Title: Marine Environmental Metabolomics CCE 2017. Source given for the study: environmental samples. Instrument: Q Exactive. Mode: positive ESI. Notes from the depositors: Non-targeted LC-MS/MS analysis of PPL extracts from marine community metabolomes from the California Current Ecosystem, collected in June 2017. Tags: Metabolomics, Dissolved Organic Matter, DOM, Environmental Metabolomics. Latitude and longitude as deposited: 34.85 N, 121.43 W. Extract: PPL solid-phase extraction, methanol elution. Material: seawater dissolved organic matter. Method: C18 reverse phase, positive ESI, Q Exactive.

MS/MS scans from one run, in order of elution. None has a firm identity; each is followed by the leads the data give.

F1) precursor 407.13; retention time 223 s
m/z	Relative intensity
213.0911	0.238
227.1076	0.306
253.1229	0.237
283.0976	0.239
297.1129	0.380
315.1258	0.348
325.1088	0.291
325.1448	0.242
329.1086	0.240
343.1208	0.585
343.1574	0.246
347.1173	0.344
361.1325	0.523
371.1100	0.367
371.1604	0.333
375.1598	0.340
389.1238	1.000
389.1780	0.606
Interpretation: Likely calcium adduct ion: CaC18H27N2O4S+. Estimated probability 0.73.

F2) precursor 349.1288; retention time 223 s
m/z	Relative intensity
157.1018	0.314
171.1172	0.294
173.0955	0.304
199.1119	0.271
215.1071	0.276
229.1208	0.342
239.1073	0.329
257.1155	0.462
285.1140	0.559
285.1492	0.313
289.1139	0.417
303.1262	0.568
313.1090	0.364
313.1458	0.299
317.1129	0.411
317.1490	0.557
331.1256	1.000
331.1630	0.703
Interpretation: Fragments with one fitting formula: 171.1172 C13H15+. Formula: undetermined. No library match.

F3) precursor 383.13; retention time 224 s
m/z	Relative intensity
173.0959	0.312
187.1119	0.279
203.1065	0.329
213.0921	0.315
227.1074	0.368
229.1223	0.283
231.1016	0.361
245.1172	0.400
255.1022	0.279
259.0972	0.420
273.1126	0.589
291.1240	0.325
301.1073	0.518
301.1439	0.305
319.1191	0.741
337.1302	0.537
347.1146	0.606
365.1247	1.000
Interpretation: Likely calcium adduct ion: CaC18H28O4Cl+. Estimated probability 0.62.

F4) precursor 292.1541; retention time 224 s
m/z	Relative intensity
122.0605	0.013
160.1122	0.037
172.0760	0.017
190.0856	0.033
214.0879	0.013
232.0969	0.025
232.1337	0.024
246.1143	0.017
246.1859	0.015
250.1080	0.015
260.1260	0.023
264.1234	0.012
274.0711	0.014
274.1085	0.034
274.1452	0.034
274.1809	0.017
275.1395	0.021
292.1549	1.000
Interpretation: Fragments with one fitting formula: 160.1122 C11H14N+, 122.0605 C7H8NO+. Formula: undetermined. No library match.

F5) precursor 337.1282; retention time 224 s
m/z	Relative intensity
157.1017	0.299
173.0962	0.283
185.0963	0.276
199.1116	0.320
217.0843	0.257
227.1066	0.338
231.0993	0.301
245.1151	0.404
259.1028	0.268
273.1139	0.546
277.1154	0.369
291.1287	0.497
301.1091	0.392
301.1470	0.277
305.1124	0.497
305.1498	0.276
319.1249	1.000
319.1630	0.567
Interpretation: Formula: undetermined. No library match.

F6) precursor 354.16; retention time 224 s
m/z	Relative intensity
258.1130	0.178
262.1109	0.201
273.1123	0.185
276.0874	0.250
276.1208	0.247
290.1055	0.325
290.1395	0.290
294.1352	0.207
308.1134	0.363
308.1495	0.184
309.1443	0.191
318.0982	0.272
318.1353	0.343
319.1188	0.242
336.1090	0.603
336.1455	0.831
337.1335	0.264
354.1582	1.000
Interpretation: Formula: undetermined. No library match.

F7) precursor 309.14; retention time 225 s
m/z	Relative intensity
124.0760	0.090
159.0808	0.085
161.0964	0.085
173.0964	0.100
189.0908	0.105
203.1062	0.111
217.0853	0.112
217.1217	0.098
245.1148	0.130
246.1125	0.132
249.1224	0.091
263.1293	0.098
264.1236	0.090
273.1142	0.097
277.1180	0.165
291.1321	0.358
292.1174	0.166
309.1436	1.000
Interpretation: Fragments with one fitting formula: 124.0760 C7H10NO+. Formula: undetermined. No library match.

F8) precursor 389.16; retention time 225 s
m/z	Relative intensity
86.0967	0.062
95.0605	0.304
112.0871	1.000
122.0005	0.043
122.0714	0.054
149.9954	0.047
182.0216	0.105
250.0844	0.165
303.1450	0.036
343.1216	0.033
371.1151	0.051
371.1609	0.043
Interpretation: Fragments with one fitting formula: 122.0714 C6H8N3+, 112.0871 C5H10N3+, 95.0605 C5H7N2+, 86.0967 C5H12N+. Formula: undetermined. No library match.

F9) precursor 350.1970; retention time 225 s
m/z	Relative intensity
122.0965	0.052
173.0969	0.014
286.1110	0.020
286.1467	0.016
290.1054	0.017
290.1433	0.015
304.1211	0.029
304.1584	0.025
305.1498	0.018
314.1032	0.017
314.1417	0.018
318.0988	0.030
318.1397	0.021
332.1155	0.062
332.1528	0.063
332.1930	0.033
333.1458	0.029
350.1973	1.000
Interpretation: Fragments with one fitting formula: 122.0965 C8H12N+. Formula: undetermined. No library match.

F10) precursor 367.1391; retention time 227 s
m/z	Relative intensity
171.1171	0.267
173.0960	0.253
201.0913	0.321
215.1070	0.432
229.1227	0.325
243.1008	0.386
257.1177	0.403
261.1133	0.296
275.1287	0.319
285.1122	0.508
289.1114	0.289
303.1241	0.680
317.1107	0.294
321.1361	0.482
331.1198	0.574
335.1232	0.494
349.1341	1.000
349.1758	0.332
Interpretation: Fragments with one fitting formula: 171.1171 C13H15+. Formula: undetermined. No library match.

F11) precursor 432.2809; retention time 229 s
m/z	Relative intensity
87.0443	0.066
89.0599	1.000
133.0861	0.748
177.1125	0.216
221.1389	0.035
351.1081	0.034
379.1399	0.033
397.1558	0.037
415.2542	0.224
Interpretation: Fragments with one fitting formula: 133.0861 C6H13O3+, 89.0599 C4H9O2+, 87.0443 C4H7O2+. Often a marker: 133.0861 (polyethylene glycol unit), 89.0599 (polyethylene glycol unit); isomers are possible. Formula: undetermined. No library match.

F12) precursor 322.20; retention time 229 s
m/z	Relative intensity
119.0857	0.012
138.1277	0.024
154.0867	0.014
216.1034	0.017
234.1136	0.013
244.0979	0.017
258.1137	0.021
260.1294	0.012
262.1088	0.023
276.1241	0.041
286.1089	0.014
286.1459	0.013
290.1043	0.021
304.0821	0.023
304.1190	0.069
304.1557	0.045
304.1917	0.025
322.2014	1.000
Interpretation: Fragments with one fitting formula: 154.0867 C8H12NO2+, 138.1277 C9H16N+, 119.0857 C9H11+. Formula: undetermined. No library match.

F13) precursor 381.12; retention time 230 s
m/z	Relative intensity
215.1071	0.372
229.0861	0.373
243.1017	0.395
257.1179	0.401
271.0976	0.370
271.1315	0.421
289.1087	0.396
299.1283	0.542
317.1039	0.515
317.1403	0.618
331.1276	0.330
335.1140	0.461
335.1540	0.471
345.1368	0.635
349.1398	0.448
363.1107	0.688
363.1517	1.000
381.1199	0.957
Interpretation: Formula: undetermined. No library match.

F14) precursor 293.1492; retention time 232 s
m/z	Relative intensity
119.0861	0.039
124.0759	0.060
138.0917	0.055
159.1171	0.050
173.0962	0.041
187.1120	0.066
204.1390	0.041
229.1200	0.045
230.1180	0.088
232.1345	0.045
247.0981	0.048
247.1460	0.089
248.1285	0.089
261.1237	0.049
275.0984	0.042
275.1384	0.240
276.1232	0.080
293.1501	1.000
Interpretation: Fragments with one fitting formula: 159.1171 C12H15+, 138.0917 C8H12NO+, 124.0759 C7H10NO+, 119.0861 C9H11+. Formula: undetermined. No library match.

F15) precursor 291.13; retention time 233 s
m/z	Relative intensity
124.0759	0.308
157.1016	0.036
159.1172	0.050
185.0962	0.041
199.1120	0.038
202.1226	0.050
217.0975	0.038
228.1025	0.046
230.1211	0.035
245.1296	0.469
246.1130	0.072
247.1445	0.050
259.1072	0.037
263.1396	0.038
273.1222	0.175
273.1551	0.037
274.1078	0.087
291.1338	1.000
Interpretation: Fragments with one fitting formula: 124.0759 C7H10NO+. Formula: undetermined. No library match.
